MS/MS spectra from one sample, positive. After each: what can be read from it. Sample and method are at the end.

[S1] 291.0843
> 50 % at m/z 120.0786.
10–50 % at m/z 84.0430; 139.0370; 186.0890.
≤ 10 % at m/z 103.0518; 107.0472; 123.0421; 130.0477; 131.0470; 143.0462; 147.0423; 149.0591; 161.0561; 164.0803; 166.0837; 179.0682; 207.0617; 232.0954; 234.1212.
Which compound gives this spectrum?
Best ion formula, uncertain: C15H15O6+. RT 1.6 min.

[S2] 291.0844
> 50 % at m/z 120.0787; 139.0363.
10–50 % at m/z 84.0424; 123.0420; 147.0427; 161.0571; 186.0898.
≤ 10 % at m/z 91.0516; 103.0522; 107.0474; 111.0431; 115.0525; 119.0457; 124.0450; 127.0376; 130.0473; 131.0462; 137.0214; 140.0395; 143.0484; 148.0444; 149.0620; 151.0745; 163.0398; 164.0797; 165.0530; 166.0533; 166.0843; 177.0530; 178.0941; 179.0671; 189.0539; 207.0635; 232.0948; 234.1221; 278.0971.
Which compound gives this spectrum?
Best ion formula, uncertain: C15H15O6+. RT 1.7 min.

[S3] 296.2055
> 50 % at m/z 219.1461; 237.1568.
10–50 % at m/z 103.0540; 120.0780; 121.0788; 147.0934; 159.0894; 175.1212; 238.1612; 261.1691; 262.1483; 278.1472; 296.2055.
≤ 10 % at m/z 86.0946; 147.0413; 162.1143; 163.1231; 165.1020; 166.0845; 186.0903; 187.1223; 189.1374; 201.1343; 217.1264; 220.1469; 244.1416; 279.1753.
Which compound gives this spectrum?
Best ion formula, uncertain: C14H26N5O2+. RT 1.8 min.
Fragment ions: 86.0946: C5H12N+; 103.0540: C8H7+; 159.0894: C10H11N2+; 166.0845: C9H12NO2+; 175.1212: C11H15N2+; 187.1223: C12H15N2+; 189.1374: C12H17N2+; 219.1461: C13H19N2O+; 237.1568: C13H21N2O2+; 261.1691: C14H21N4O+; 296.2055: C14H26N5O2+ (precursor)

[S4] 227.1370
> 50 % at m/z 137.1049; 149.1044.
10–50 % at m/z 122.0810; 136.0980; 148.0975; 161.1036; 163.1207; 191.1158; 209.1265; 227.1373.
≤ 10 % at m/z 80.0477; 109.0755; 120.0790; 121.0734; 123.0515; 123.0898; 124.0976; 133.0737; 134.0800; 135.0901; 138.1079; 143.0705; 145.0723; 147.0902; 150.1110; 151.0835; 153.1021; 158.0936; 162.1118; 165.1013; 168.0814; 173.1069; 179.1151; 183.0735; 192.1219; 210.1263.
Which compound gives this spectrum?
Ion C11H19N2O3+, likely [M+H]+ of C11H18N2O3; structure open. RT 2.0 min.
Fragment ions: 80.0477: C5H6N+; 122.0810: C4H12NO3+; 123.0898: C7H11N2+; 134.0800: C5H12NO3+; 135.0901: C8H11N2+; 136.0980: C8H12N2+•; 147.0902: C9H11N2+; 148.0975: C9H12N2+•; 150.1110: C6H16NO3+; 162.1118: C7H16NO3+; 163.1207: C10H15N2+; 165.1013: C9H13N2O+; 173.1069: C11H13N2+; 179.1151: C10H15N2O+; 183.0735: C8H11N2O3+; 191.1158: C11H15N2O+; 209.1265: C11H17N2O2+; 227.1373: C11H19N2O3+ (precursor)

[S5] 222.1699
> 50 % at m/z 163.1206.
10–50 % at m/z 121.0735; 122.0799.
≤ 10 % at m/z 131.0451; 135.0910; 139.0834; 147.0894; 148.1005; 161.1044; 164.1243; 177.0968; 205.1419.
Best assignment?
Best ion formula, uncertain: C11H20N5+. This spectrum alone may not be enough to confirm it. RT 2.1 min.
Fragment ions: 163.1206: C10H15N2+

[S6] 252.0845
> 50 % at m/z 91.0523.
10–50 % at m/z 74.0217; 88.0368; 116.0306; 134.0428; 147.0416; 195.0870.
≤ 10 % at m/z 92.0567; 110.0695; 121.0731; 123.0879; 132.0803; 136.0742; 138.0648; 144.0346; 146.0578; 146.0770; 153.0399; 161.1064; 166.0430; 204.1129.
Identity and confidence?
[M+H]+ of C12H13NO5, probably Phenylacetylaspartic acid, O=C(O)CC(NC(=O)Cc1ccccc1)C(=O)O. RT 2.3 min.
Possible structures for C12H13NO5 [M+H]+ (probability): Phenylacetylaspartic acid, O=C(O)CC(NC(=O)Cc1ccccc1)C(=O)O (75%); other (25%)
Fragment ions: 91.0523: C7H7+ benzyl/tropylium; 132.0803: C9H10N+; 134.0428: C4H8NO4+ (piece *NC(CC(=O)O)C(=O)O); 136.0742: C8H10NO+ (piece *NC(=O)Cc1ccccc1); 146.0578: C9H8NO+; 147.0416: C9H7O2+; 195.0870: C10H13NO3+•

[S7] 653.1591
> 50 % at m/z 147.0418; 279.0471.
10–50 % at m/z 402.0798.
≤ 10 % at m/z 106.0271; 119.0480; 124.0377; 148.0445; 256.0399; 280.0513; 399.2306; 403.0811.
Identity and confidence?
Best ion formula, uncertain: C34H30NaO12+. This ion alone may not settle the call. RT 2.3 min.
Fragment ions: 147.0418: C9H7O2+; 279.0471: C13H11O7+; 402.0798: C25H15NaO4+•

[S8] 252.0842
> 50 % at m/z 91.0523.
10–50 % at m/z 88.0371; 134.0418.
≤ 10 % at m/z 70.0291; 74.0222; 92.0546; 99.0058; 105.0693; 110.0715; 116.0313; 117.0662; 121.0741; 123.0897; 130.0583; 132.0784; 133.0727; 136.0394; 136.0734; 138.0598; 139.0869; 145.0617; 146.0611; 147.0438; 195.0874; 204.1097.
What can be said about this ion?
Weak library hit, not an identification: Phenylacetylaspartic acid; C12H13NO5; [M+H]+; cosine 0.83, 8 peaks. Fragments with one fitting formula: 74.0222 C2H4NO2+. RT 2.3 min.

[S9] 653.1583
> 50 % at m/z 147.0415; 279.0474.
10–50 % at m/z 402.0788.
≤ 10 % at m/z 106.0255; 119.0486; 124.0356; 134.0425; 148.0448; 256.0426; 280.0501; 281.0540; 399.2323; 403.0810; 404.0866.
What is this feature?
Best ion formula, uncertain: C34H30NaO12+. This ion alone may not settle the call. RT 2.4 min.

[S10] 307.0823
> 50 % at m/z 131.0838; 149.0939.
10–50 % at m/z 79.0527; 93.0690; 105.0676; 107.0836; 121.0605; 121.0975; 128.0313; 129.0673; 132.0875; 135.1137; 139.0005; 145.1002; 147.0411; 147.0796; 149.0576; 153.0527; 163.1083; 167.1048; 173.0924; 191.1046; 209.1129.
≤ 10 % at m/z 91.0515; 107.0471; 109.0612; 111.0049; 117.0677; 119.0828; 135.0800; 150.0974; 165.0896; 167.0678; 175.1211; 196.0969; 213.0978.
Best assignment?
Ion C12H19O7S+, likely [M+H]+ of C12H18O7S; structure open. RT 2.6 min.
Possible structures for C12H18O7S [M+H]+ (probability): Sulfo jasmonate, O=C(O)CC1CCC(=O)C1CC=CCCOS(=O)(=O)O (30%); CC(C=CCC1C(=O)CCC1CC(=O)O)OS(=O)(=O)O (13%); other (57%)
Fragment ions: 79.0527: C6H7+; 93.0690: C7H9+; 107.0471: C7H7O+; 107.0836: C8H11+; 117.0677: C9H9+; 131.0838: C10H11+; 135.0800: C9H11O+; 145.1002: C11H13+; 147.0796: C10H11O+; 149.0576: C9H9O2+; 149.0939: C10H13O+; 153.0527: C8H9O3+; 165.0896: C10H13O2+; 167.0678: C9H11O3+; 167.1048: C10H15O2+

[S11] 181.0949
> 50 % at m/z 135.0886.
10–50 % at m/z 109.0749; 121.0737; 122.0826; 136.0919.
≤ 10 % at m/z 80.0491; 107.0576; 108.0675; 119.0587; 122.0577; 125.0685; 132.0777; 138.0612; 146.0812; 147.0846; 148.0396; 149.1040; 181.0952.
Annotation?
Best ion formula, uncertain: C9H13N2O2+. Possibly formed in the source. RT 2.6 min.

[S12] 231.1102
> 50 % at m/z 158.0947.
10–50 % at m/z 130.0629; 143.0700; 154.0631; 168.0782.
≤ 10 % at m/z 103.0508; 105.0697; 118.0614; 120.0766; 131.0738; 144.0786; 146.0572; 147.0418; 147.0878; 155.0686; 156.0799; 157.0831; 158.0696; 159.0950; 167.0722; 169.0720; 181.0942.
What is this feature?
[M+H]+ of C13H14N2O2, probably Tetrahydroharman-3-carboxylic acid, CC1NC(C(=O)O)Cc2c1[nH]c1ccccc21. RT 2.7 min.
Possible structures for C13H14N2O2 [M+H]+ (probability): Tetrahydroharman-3-carboxylic acid, CC1NC(C(=O)O)Cc2c1[nH]c1ccccc21 (72%); CC1c2c([nH]c3ccccc23)CNC1C(=O)O (4%); other (24%)
Fragment ions: 105.0697: C8H9+; 130.0629: C9H8N+ indolylmethyl (quinolinium); 144.0786: C10H10N+; 154.0631: C11H8N+; 156.0799: C11H10N+; 158.0947: C11H12N+; 168.0782: C12H10N+; 181.0942: C9H13N2O2+

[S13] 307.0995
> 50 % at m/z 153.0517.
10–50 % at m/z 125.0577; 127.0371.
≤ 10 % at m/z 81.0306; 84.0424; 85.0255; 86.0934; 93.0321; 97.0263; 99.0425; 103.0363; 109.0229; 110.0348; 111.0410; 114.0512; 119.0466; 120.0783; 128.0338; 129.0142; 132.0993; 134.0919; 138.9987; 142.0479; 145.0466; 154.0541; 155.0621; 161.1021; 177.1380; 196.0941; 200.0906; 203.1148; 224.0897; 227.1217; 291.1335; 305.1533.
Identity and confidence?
Best ion formula, uncertain: C12H19O9+. A better scan would help confirm this. Some main peaks are unassigned, so the spectrum may be mixed. RT 2.9 min.

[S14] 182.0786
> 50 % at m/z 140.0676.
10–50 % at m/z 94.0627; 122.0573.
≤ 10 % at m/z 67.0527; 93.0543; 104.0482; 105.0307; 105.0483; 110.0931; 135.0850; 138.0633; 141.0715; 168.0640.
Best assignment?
Neutral losses: C2H2O to 140.0676, C2H4O2 to 122.0573. RT 3.0 min.

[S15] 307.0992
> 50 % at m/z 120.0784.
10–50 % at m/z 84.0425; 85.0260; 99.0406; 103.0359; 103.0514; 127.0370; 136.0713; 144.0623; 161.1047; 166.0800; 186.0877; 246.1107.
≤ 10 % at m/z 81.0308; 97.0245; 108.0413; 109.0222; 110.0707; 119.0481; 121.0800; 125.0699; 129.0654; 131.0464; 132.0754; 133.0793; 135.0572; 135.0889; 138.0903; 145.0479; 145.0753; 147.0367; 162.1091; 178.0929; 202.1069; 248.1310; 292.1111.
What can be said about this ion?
Ion formula C12H19O9+; adduct and structure open. A better scan would help confirm this. RT 3.0 min.

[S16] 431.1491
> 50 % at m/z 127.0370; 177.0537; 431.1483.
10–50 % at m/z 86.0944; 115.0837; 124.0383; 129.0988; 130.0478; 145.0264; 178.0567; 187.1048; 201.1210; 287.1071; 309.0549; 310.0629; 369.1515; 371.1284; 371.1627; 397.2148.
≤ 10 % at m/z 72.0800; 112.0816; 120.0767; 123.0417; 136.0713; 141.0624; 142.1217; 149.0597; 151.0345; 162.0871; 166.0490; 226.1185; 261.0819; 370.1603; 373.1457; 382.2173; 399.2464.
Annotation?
Ion formula C17H28NaO11+; adduct and structure open. A better scan would help confirm this. RT 3.0 min.

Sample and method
Source given for the study: food metagenome
Mass spectrometer: maXis
Material: MMs_Peanut_Chocolate_Candies
Extract: ethanol-water (19:1)
Method: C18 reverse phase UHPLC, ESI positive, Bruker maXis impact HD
Food category: food_source_complex
Setting: solid material, frozen
Data set: GFOP - Food - Beverage - Data set 1
Tags: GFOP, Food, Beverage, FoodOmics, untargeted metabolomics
